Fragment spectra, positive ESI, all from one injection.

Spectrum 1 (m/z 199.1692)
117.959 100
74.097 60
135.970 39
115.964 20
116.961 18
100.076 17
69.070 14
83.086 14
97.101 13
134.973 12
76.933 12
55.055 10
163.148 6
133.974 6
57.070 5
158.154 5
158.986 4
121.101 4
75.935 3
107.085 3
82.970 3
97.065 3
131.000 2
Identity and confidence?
Likely formula C12H22O2 ([M+H]+, ion C12H23O2+). Some main peaks are unassigned, so the spectrum may be mixed. Retention time: 8.3 min.

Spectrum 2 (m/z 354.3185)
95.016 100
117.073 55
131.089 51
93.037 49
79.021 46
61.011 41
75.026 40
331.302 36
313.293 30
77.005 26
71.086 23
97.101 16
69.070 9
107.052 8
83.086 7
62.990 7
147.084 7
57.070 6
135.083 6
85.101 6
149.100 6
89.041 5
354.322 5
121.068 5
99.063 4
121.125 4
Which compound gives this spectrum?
By mass alone: 97.101 C7H13+, 85.101 C6H13+, 83.086 C6H11+, 71.086 C5H11+, 69.070 C5H9+, 57.070 C4H9+. No confident formula. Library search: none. Retention time: 8.3 min.

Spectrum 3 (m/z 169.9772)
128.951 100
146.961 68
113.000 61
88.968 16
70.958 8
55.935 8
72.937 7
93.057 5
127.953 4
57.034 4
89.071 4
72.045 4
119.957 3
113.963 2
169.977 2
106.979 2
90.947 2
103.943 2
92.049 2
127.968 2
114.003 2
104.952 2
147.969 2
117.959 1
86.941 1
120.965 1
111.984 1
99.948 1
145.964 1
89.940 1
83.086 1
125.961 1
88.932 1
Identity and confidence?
Reads as inorganic or metal-containing ion. Retention time: 8.4 min.

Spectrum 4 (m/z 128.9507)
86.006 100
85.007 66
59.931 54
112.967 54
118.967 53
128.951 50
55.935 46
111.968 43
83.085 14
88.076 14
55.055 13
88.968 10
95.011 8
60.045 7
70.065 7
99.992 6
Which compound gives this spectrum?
Reads as inorganic or metal-containing ion. This scan alone may not settle the call. Retention time: 8.4 min.

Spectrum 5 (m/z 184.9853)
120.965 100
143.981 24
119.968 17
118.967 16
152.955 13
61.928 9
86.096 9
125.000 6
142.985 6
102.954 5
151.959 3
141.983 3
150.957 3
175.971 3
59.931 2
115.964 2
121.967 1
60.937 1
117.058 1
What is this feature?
Reads as inorganic or metal-containing ion. Retention time: 8.5 min.

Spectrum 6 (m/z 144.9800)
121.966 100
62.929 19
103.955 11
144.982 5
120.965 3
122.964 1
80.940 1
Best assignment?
Reads as inorganic or metal-containing ion. This scan alone may not settle the call. Retention time: 8.5 min.

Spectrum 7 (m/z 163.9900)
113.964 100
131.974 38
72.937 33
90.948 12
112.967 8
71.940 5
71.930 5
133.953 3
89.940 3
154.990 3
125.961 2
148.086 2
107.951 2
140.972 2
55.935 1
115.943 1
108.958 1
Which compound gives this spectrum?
Reads as inorganic or metal-containing ion. Retention time: 8.5 min.

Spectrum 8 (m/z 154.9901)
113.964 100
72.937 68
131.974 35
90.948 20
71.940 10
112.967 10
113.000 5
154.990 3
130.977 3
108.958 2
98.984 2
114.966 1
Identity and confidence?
Reads as inorganic or metal-containing ion. Retention time: 8.5 min.

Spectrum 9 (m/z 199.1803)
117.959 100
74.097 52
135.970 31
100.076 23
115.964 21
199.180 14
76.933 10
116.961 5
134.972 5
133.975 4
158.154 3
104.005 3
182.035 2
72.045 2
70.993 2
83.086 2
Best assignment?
Likely formula C11H22N2O ([M+H]+, ion C11H23N2O+). Some main peaks are unassigned, so the spectrum may be mixed. Retention time: 8.5 min.

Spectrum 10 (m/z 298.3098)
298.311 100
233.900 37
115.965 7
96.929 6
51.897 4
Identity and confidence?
Composition C19H40NO+; not identified further. Retention time: 8.5 min.

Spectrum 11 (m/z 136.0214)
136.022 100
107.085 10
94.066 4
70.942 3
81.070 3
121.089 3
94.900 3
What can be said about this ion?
Reads as inorganic or metal-containing ion. This scan alone may not settle the call. Retention time: 8.5 min.

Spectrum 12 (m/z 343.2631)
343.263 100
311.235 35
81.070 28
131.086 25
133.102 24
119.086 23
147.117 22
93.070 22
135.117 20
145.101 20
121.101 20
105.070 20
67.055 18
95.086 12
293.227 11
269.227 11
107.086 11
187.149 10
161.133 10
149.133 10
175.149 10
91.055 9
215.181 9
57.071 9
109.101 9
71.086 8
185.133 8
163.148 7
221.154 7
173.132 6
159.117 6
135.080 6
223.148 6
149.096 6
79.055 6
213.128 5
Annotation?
Composition C23H35O2+; not identified further. Retention time: 8.6 min.
Peak formulas, by exact mass: 57.071 C4H9+; 67.055 C5H7+; 71.086 C5H11+; 79.055 C6H7+; 81.070 C6H9+; 91.055 C7H7+; 93.070 C7H9+; 95.086 C7H11+; 105.070 C8H9+; 107.086 C8H11+; 109.101 C8H13+; 119.086 C9H11+; 121.101 C9H13+; 131.086 C10H11+; 133.102 C10H13+; 135.080 C9H11O+; 135.117 C10H15+; 145.101 C11H13+ (C12H22O2 lost); 147.117 C11H15+ (C12H20O2 lost); 149.096 C10H13O+ (C13H22O lost); 149.133 C11H17+ (C12H18O2 lost); 159.117 C12H15+ (C11H20O2 lost); 161.133 C12H17+ (C11H18O2 lost); 163.148 C12H19+ (C11H16O2 lost); 173.132 C13H17+ (C10H18O2 lost); 185.133 C14H17+ (C9H18O2 lost); 187.149 C14H19+ (C9H16O2 lost); 221.154 C14H21O2+ (C9H14 lost); 269.227 C20H29+ (C3H6O2 lost); 293.227 C22H29+ (CH6O2 lost); 343.263 precursor

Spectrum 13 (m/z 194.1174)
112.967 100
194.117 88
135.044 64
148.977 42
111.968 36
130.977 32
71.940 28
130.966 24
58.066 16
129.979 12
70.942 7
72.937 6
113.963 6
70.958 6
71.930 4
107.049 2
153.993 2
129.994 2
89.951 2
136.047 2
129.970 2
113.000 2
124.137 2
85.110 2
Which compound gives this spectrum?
Best ion formula, uncertain: C11H16NO2+. Some main peaks are unassigned, so the spectrum may be mixed. Retention time: 8.6 min.

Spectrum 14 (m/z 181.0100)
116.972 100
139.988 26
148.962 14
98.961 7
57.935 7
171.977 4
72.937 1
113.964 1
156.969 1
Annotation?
Reads as inorganic or metal-containing ion. Retention time: 8.6 min.

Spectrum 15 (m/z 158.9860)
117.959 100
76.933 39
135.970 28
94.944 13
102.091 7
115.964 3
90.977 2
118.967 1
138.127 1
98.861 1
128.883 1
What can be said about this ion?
Reads as inorganic or metal-containing ion. Retention time: 8.6 min.

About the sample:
Organism: Mus musculus
Instrument: Q Exactive
Material: vagina
Sex: female
Method: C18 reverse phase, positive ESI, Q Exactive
Extract: methanol-water (1:1)
Study: ABX 3D Mouse Plates 17-21
